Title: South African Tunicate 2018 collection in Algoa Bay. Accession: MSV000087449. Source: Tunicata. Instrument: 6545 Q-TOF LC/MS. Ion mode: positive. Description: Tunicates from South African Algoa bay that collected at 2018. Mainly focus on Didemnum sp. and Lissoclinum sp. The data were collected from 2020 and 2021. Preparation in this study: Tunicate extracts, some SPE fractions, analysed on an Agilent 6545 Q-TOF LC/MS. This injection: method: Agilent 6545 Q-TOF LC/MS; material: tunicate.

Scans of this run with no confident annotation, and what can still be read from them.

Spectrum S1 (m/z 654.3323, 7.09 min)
639.314 ... 0.10;
638.308 ... 0.43;
637.305 ... 1.00 <C33H51O8P2+ (NH3 lost)>;
582.247 ... 0.09;
581.242 ... 0.20 <C29H43O8P2+ (C4H11N lost)>;
541.369 ... 0.04;
474.363 ... 0.03;
393.085 ... 0.03;
333.296 ... 0.03;
133.084 ... 0.02
Assignment: Ion C33H54NO8P2+, likely [M+NH4]+ of C33H50O8P2; structure open. This scan alone may not settle the call.
Chance of each structure for C33H50O8P2 [M+NH4]+: CC(C)(C)c1ccc(OP2(=O)OCC3(CO2)COP(=O)(Oc2ccc(C(C)(C)C)cc2C(C)(C)C)OC3)c(C(C)(C)C)c1, p=0.29; not listed, p=0.71

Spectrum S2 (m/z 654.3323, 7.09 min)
583.244 ... 0.17;
582.245 ... 0.61;
581.240 ... 1.00 <C29H43O8P2+ (C4H11N lost)>;
526.183 ... 0.19;
525.180 ... 0.57 <C25H35O8P2+ (C8H19N lost)>;
394.089 ... 0.16;
393.086 ... 0.32 <C15H23O8P2+>;
337.024 ... 0.34;
239.047 ... 0.13 <C11H12O4P+>;
57.070 ... 0.20 <C4H9+>
Assignment: Ion C33H54NO8P2+, likely [M+NH4]+ of C33H50O8P2; structure open.
Chance of each structure for C33H50O8P2 [M+NH4]+: CC(C)(C)c1ccc(OP2(=O)OCC3(CO2)COP(=O)(Oc2ccc(C(C)(C)C)cc2C(C)(C)C)OC3)c(C(C)(C)C)c1, p=0.46; not listed, p=0.54

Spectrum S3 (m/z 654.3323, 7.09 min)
393.086 ... 0.27 <C15H23O8P2+>;
338.026 ... 0.33;
337.023 ... 0.96 <C11H15O8P2+>;
175.013 ... 0.30;
147.116 ... 0.42 <C11H15+>;
142.079 ... 0.18;
141.070 ... 0.18 <C11H9+>;
136.120 ... 0.24;
83.048 ... 0.59 <C5H7O+>;
57.070 ... 1.00 <C4H9+>
Assignment: Ion C33H54NO8P2+, likely [M+NH4]+ of C33H50O8P2; structure open.
Chance of each structure for C33H50O8P2 [M+NH4]+: CC(C)(C)c1ccc(OP2(=O)OCC3(CO2)COP(=O)(Oc2ccc(C(C)(C)C)cc2C(C)(C)C)OC3)c(C(C)(C)C)c1, p=0.41; not listed, p=0.59

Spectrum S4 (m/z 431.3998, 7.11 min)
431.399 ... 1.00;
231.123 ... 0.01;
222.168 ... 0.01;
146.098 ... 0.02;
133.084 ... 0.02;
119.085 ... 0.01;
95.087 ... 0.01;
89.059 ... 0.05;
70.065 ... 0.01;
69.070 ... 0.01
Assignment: Fragments with one fitting formula: 119.085 C9H11+, 89.059 C4H9O2+, 70.065 C4H8N+, 69.070 C5H9+.

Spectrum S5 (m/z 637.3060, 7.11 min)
338.025 ... 0.12;
337.022 ... 0.59;
163.016 ... 0.36 <C5H8O4P+>;
160.083 ... 0.12;
147.116 ... 0.61 <C11H15+>;
105.069 ... 0.15;
85.101 ... 0.14 <C6H13+>;
83.049 ... 0.84 <C5H7O+>;
57.070 ... 1.00 <C4H9+>;
55.054 ... 0.17 <C4H7+>
Assignment: Tentatively CC(C)(C)c1ccc(OP2(=O)OCC3(CO2)COP(=O)(Oc2ccc(C(C)(C)C)cc2C(C)(C)C)OC3)c(C(C)(C)C)c1 (C33H50O8P2, [M+H]+). This scan alone may not settle the call.
Chance of each structure for C33H50O8P2 [M+H]+: CC(C)(C)c1ccc(OP2(=O)OCC3(CO2)COP(=O)(Oc2ccc(C(C)(C)C)cc2C(C)(C)C)OC3)c(C(C)(C)C)c1, p=0.60; not listed, p=0.40

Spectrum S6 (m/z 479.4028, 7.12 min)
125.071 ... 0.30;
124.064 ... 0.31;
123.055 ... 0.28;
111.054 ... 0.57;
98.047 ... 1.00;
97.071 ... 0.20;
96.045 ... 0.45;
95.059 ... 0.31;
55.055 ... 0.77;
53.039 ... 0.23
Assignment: Fragments with one fitting formula: 96.045 C5H6NO+, 55.055 C4H7+, 53.039 C4H5+.

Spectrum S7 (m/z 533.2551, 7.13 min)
533.253 ... 0.10 <C33H33N4O3+ (precursor)>;
518.233 ... 0.10;
516.248 ... 0.51;
515.244 ... 1.00 <C33H31N4O2+ (H2O lost)>;
502.230 ... 0.16;
501.223 ... 0.24;
500.221 ... 0.27 <C32H28N4O2+•>;
488.256 ... 0.11 <C32H32N4O+•>;
471.178 ... 0.13;
442.212 ... 0.12 <C27H28N3O3+ (C6H5N lost)>
Assignment: Tentative composition C33H33N4O3+.

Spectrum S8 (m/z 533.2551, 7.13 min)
499.213 ... 0.69 <C32H27N4O2+ (CH6O lost)>;
486.202 ... 0.64 <C31H26N4O2+•>;
485.196 ... 0.90 <C31H25N4O2+ (C2H8O lost)>;
471.180 ... 1.00 <C30H23N4O2+ (C3H10O lost)>;
461.234 ... 0.58 <C30H29N4O+ (C3H4O2 lost)>;
459.217 ... 0.63 <C30H27N4O+ (C3H6O2 lost)>;
443.185 ... 0.79 <C29H23N4O+ (C4H10O2 lost)>;
441.207 ... 0.95 <C30H25N4+ (C3H8O3 lost)>;
430.216 ... 0.58 <C31H28NO+ (C2H5N3O2 lost)>;
415.189 ... 0.58 <C25H25N3O3+•>
Assignment: Tentative composition C33H33N4O3+. This scan alone may not settle the call.
